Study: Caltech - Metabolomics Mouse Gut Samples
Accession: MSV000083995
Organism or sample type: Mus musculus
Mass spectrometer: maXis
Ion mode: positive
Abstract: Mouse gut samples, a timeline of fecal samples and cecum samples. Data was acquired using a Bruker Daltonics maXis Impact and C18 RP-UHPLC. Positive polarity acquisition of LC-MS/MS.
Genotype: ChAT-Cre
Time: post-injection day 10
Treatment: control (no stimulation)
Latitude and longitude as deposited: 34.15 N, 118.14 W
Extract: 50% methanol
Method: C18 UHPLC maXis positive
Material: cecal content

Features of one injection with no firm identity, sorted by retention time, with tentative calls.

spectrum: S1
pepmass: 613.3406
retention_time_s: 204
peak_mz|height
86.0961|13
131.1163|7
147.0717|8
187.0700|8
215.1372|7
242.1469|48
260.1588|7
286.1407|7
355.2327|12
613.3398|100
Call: By mass alone: 86.0961 C5H12N+. Possible markers: 86.0961 (leucine or isoleucine immonium). No formula scored well. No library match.

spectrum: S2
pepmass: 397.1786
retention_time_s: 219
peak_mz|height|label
148.0740|10|C9H10NO+
150.0899|3|
176.1038|13|C11H14NO+
192.1368|20|C12H18NO+
216.1363|14|C14H18NO+
234.1467|100|C14H20NO2+
235.1505|13|
Call: Best ion formula, uncertain: C19H29N2O5S+. (p = 0.56)

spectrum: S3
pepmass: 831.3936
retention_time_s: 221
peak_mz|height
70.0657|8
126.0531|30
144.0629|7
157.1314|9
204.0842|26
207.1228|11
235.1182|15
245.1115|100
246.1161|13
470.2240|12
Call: By mass alone: 70.0657 C4H8N+. No formula scored well. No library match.

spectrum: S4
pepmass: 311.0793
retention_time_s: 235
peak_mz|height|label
92.0486|17|C6H6N+ (piece *c1ccc(N)cc1)
108.0432|45|C6H6NO+
154.0597|13|C6H8N3O2+ (piece *Nc1cc(OC)nc(OC)n1)
155.0671|7|
156.0096|36|C6H6NO2S+ (piece *S(=O)(=O)c1ccc(N)cc1)
156.0749|100|C6H10N3O2+ (piece *Nc1cc(OC)nc(OC)n1)
173.0564|10|
218.0201|9|C6H8N3O4S+ (piece *S(=O)(=O)Nc1cc(OC)nc(OC)n1)
245.1014|11|C12H13N4O2+ loss of H2O2S
311.0801|15|precursor
Call: [M+H]+ of C12H14N4O4S, probably Sulfadimethoxine, COc1cc(NS(=O)(=O)c2ccc(N)cc2)nc(OC)n1. Likely class: Benzene and substituted derivatives. (p = 0.79).
Possible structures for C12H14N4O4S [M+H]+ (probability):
  Sulfadimethoxine, COc1cc(NS(=O)(=O)c2ccc(N)cc2)nc(OC)n1 0.79
  sulphamoprine, COc1cc(OC)nc(NS(=O)(=O)c2ccc(N)cc2)n1 0.09
  Sulfadoxine, COc1ncnc(NS(=O)(=O)c2ccc(N)cc2)c1OC 0.05
  none of these 0.07

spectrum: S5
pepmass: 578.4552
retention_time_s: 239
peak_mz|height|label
86.0983|4|
120.0812|7|
129.0990|5|
136.0754|4|C8H10NO+
448.3376|14|C27H46NO4+
468.2337|3|
542.4314|4|C33H56N3O3+ loss of 2 H2O
560.4435|3|
578.4526|100|precursor
Call: Tentatively CC(=O)NCCCCNCCCNC(=O)CCC(C)C1CCC2C3C(O)C(O)C4CC(O)CCC4(C)C3CCC12C or a related isomer (C33H59N3O5, [M+H]+). A better scan would help confirm this. (p = 0.51).
Possible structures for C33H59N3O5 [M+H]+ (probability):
  CC(=O)NCCCCNCCCNC(=O)CCC(C)C1CCC2C3C(O)C(O)C4CC(O)CCC4(C)C3CCC12C 0.31
  N-acetyl-spermidine-CA, CC(=O)NCCCCNCCCNC(=O)CCC(C)C1CCC2C3C(O)CC4CC(O)CCC4(C)C3CC(O)C12C 0.09
  CC(=O)NCCCNCCCCNC(=O)CCC(C)C1CCC2C3C(O)CC4CC(O)CCC4(C)C3CC(O)C12C (in silico) 0.03
  none of these 0.57

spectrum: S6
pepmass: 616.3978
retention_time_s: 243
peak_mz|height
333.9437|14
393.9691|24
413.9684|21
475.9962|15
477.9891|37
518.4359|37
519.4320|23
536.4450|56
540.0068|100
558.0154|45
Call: Best ion formula, uncertain: C31H58N3O7S+. A better scan would help confirm this. Much of the strong signal is not assigned to this ion.

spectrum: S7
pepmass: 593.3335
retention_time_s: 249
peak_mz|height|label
343.1643|100|
344.1710|90|C22H22N3O+
345.1752|18|
466.2336|5|C31H32NO3+
467.2412|5|
468.2488|15|
469.2555|12|C28H37O6+
470.2617|3|
591.3165|14|
593.3326|25|precursor
Call: Likely formula C33H44N4O6 ([M+H]+, ion C33H45N4O6+). Likely class: Tetrapyrroles and derivatives. (p = 0.88).
Possible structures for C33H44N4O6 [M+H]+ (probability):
  CCC1=C(C)C(=O)NC1CC1=NC(=Cc2[nH]c(CC3NC(=O)C(CC)C3C)c(C)c2CCC(=O)O)C(CCC(=O)O)=C1C (in silico) 0.12
  CCC=C(C)C(Cc1[nH]c(C=C2N=C(CC3NC(=O)C(C)=C3CC)C(C)=C2CCC(=O)O)c(CCC(=O)O)c1C)NC=O 0.04
  none of these 0.84

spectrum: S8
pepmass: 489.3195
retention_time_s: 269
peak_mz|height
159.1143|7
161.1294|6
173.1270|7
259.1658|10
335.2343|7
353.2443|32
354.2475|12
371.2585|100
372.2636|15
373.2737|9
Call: The ion is C29H45O6+. A better scan would help confirm this.
